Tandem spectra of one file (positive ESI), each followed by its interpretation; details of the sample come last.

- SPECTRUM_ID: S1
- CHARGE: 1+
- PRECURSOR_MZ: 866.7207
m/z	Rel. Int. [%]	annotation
545.496	16.9	C39H63N+•
547.479	30.1
567.429	3.5
569.494	14.5	C38H65O3+
571.499	20.4
573.519	30.2
593.484	5.2
595.476	24.4
597.510	6.8	C36H69O6+
599.515	11.9
623.517	4.2
831.734	8.8
849.719	100.0	C55H95NO5+•
Result: The ion is C55H96NO6+. Likely class: Glycerolipids. This scan alone may not settle the call. (p = 0.98). Retention time: 1554 s.

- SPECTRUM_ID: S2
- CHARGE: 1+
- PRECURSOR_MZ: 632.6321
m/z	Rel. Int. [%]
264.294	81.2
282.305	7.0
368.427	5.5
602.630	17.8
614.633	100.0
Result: Likely inorganic or metal-containing ion. (p = 0.80). Retention time: 1510 s.

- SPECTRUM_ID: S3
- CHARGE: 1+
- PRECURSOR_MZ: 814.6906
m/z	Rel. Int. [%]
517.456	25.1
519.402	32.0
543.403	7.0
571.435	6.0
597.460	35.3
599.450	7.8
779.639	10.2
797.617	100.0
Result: Ion formula probably C51H92NO6+. This scan alone may not settle the call. Much of the strong signal is not assigned to this ion. Retention time: 1529 s.

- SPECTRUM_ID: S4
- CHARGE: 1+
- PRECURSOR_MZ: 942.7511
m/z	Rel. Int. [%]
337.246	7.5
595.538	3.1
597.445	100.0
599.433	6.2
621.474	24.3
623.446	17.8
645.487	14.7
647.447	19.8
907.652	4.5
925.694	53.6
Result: Ion formula probably C61H100NO6+. Much of the strong signal is not assigned to this ion. Retention time: 1553 s.

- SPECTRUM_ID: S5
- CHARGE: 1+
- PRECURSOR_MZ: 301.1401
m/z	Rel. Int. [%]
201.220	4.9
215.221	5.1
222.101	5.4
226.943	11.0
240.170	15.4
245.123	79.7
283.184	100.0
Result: Ion formula probably C16H22NaO4+. Retention time: 1487 s.

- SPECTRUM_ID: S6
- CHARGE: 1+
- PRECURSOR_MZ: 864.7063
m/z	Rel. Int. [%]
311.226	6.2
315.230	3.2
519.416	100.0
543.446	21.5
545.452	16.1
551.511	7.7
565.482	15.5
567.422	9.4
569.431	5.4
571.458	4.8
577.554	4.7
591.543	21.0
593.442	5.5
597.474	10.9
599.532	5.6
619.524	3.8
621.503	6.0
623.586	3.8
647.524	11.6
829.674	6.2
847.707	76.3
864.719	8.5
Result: Ion formula probably C55H94NO6+. Retention time: 1538 s.

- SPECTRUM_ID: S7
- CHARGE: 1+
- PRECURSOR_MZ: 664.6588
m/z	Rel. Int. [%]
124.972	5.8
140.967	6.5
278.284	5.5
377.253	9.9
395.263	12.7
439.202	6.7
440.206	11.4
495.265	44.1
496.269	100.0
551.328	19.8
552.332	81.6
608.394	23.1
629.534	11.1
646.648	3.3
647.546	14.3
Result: Ion formula probably C43H86NO3+. Much of the strong signal is not assigned to this ion. Retention time: 1522 s.

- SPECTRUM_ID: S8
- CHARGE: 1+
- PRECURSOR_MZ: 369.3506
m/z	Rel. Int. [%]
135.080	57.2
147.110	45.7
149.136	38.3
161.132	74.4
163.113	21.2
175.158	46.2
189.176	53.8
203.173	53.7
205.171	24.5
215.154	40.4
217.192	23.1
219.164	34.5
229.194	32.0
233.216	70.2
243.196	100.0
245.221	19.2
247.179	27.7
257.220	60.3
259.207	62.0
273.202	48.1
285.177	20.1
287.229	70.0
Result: Ion formula probably C27H45+. This scan alone may not settle the call. Much of the strong signal is not assigned to this ion. Retention time: 1513 s.

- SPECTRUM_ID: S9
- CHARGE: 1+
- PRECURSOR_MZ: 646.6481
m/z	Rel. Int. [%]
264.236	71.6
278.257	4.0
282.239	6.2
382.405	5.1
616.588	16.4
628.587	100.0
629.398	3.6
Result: Likely inorganic or metal-containing ion. (p = 0.80). Retention time: 1534 s.

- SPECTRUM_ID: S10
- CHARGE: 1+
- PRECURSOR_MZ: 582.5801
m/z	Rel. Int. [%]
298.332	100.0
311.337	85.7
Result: Ion formula probably C37H76NO3+. This scan alone may not settle the call. Retention time: 1488 s.

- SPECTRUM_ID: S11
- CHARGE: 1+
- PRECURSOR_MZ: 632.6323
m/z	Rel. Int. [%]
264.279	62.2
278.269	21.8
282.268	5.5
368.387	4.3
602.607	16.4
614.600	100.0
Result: Ion formula probably C42H82NO2+. This scan alone may not settle the call. Retention time: 1500 s.

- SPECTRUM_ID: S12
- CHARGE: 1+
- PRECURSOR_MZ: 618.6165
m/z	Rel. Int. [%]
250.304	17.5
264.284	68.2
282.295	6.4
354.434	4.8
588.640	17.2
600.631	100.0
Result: The ion is C41H80NO2+. This scan alone may not settle the call. Much of the strong signal is not assigned to this ion. Retention time: 1485 s.

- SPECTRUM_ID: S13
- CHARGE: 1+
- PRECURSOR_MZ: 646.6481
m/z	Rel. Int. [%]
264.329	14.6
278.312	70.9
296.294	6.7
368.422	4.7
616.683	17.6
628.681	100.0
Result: The ion is C43H84NO2+. This scan alone may not settle the call. Much of the strong signal is not assigned to this ion. Retention time: 1521 s.

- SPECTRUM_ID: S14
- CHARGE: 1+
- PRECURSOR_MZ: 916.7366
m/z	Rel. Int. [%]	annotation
311.284	5.5
315.239	3.4
317.290	3.7
337.316	7.7
571.531	100.0	C35H71O5+
573.528	5.1
595.535	25.6
597.525	46.8	C40H69O3+
599.524	4.3	C36H71O6+
603.597	5.9
617.572	10.5	C37H77O6+
619.533	14.9	C42H69NO2+•
621.529	32.5	C45H67N+•
623.550	11.5
645.537	13.0
647.583	3.4
881.782	7.8
899.789	86.7
Result: Ion formula probably C59H98NO6+. Likely class: Glycerolipids. (p = 0.80). Retention time: 1545 s.

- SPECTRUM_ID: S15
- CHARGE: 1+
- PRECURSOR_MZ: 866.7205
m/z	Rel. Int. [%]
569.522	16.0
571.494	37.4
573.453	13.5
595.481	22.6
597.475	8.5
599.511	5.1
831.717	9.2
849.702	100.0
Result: The ion is C55H96NO6+. Retention time: 1544 s.

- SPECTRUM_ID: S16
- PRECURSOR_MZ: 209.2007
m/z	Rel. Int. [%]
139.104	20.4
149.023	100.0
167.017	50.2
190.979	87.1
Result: The ion is C13H25N2+. This scan alone may not settle the call. Much of the strong signal is not assigned to this ion. Retention time: 1492 s.

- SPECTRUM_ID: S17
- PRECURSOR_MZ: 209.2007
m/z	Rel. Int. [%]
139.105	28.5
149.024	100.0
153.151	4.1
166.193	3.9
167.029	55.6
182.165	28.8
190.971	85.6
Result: The ion is C13H25N2+. This scan alone may not settle the call. Much of the strong signal is not assigned to this ion. Retention time: 1518 s.

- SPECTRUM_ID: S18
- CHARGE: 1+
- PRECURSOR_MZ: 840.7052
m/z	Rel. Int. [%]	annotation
519.472	6.2
543.480	11.7
545.501	30.5
547.458	30.9	C34H61NO4+•
569.485	14.8
571.486	3.9
595.475	17.9
597.509	11.5	C36H69O6+
599.544	8.0
805.705	9.1
823.701	100.0	C53H93NO5+•
Result: Ion formula probably C53H94NO6+. Likely class: Glycerolipids. (p = 0.76). Retention time: 1543 s.

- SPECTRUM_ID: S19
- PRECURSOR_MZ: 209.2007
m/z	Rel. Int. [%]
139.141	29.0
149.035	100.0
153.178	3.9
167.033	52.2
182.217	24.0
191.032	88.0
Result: The ion is C13H25N2+. This scan alone may not settle the call. Much of the strong signal is not assigned to this ion. Retention time: 1531 s.

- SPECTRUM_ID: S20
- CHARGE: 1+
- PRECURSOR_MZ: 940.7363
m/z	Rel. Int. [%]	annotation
267.184	3.6
317.197	7.0	C16H29O6+
335.275	6.0
337.262	15.8	C20H35NO3+•
595.444	65.3
597.465	7.0	C42H61O2+
619.477	22.7	C44H61NO+•
621.499	100.0	C37H67NO6+•
623.477	4.4
635.471	4.2
643.453	12.9
645.477	18.9	C42H63NO4+•
647.521	20.9	C40H71O6+
905.735	6.7
923.703	73.9
Result: Ion formula probably C61H98NO6+. Likely class: Glycerolipids. (p = 0.79). Retention time: 1531 s.

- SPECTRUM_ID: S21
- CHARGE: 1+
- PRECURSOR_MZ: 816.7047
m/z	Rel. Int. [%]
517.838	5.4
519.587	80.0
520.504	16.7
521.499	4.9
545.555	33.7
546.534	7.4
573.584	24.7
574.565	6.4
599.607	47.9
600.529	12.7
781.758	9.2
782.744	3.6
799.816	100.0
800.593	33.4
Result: The ion is C51H94NO6+. This scan alone may not settle the call. Retention time: 1557 s.

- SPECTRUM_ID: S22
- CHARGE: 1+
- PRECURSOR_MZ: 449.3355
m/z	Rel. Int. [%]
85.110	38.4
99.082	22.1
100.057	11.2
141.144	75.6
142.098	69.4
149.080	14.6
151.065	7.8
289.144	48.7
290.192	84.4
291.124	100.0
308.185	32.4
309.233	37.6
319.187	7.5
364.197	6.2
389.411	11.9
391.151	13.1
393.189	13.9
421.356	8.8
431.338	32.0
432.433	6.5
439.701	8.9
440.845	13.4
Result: Ion formula probably C26H45N2O4+. This scan alone may not settle the call. Much of the strong signal is not assigned to this ion. Retention time: 1493 s.

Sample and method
Source: Homo sapiens
Run details: extract: modified Folch chloroform/methanol; method: LC-MS positive mode, Orbitrap Velos, CSH column; material: plasma
Data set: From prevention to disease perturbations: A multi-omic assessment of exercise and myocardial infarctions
